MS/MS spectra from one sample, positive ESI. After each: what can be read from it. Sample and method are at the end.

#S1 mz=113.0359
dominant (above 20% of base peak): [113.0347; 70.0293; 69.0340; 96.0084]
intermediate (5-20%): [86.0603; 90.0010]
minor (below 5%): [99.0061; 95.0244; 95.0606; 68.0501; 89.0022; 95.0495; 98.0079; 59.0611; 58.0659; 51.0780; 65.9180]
[M+H]+ of C4H4N2O2; best candidate, uncertain: Uracil, O=c1cc[nH]c(=O)[nH]1. Estimated probability 0.52. RT = 490 s.
Ranked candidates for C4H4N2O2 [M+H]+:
  Uracil, O=c1cc[nH]c(=O)[nH]1 (0.52)
  something else (0.48)
Peak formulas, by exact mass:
  70.0293: C3H4NO+ (HNCO lost)
  95.0244: C4H3N2O+ (H2O lost)
  96.0084: C4H2NO2+ (NH3 lost)
  113.0347: C4H5N2O2+ (precursor)

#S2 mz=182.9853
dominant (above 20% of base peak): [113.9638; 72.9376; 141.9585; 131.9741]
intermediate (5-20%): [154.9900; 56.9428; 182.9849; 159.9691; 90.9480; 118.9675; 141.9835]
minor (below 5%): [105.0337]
Likely inorganic or metal-containing ion. Estimated probability 0.80. RT = 492 s

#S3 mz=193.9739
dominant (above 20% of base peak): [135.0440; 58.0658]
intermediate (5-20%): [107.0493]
No annotation. RT = 489 s

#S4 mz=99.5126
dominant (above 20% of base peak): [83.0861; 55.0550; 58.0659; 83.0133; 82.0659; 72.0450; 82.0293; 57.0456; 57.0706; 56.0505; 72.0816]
No confident match or formula. RT = 492 s

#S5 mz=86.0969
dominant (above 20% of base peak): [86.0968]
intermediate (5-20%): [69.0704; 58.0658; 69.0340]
Likely formula C5H11N ([M+H]+, ion C5H12N+). Estimated probability 0.90. RT = 487 s.
Ranked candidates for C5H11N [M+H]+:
  Piperidine, C1CCNCC1 (0.20)
  3-methylbutan-1-imine, CC(C)CC=N (0.10)
  2-methylbutan-1-imine, CCC(C)C=N (0.04)
  something else (0.66)
Peak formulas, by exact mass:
  58.0658: C3H8N+ (C2H4 lost)
  69.0704: C5H9+ (NH3 lost)
  86.0968: C5H12N+ (precursor)

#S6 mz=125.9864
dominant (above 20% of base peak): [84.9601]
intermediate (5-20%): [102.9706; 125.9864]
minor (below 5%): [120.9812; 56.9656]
Likely calcium adduct ion: CaC3H4NO2+. Estimated probability 0.65. RT = 490 s

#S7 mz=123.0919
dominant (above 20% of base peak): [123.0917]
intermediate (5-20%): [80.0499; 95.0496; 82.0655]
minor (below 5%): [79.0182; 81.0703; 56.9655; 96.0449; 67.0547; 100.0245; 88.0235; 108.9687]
The ion is C7H11N2+. This scan alone may not settle the call. Estimated probability 0.97. RT = 494 s.
Peak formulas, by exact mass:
  67.0547: C5H7+ (C2H4N2 lost)
  80.0499: C5H6N+ (C2H5N lost)
  81.0703: C6H9+ (CH2N2 lost)
  82.0655: C5H8N+ (C2H3N lost)
  123.0917: C7H11N2+ (precursor)

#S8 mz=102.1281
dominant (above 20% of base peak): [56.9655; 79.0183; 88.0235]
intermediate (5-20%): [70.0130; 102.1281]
Ion formula probably C6H16N+. The call may need more than this one scan. Much of the strong signal is not assigned to this ion. RT = 494 s

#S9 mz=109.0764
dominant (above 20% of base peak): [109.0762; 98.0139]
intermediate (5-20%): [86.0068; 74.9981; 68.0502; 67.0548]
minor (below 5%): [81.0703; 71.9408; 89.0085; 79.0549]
Likely formula C6H8N2 ([M+H]+, ion C6H9N2+). RT = 495 s

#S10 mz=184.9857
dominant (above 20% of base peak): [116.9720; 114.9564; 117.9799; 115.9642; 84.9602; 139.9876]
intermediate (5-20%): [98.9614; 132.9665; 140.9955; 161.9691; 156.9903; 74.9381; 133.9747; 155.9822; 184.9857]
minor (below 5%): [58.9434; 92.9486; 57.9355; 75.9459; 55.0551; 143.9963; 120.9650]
Likely inorganic or metal-containing ion. Estimated probability 0.80. RT = 495 s

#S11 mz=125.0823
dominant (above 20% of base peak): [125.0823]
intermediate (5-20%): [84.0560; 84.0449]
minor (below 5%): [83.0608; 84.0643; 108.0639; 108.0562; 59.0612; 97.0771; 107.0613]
Low-mass fragments fit 108.0562 C5H6N3+, 84.0560 C3H6N3+, 84.0449 C4H6NO+, 83.0608 C4H7N2+. RT = 485 s

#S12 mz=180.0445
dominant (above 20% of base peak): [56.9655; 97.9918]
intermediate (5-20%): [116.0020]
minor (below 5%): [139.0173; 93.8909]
Likely calcium adduct ion: CaC6H10N3O+. Estimated probability 0.90. RT = 489 s

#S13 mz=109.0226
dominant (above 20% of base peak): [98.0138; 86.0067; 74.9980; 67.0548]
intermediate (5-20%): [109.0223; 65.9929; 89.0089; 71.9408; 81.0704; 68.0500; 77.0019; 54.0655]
Unknown. RT = 490 s

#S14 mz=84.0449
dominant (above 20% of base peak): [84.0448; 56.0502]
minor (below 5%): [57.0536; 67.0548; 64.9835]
Likely formula C4H5NO ([M+H]+, ion C4H6NO+). Estimated probability 0.71. RT = 488 s.
Peak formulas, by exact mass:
  56.0502: C3H6N+ (CO lost)
  84.0448: C4H6NO+ (precursor)

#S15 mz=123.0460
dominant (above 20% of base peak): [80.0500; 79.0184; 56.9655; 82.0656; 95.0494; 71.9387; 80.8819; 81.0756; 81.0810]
Low-mass fragments fit 95.0494 C6H7O+, 79.0184 C5H3O+. RT = 484 s

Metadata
MS platform: Q Exactive Plus
Run type: blank
Method: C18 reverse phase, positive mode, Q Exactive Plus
Title: Universtiy of Oklahoma USA soils 2019
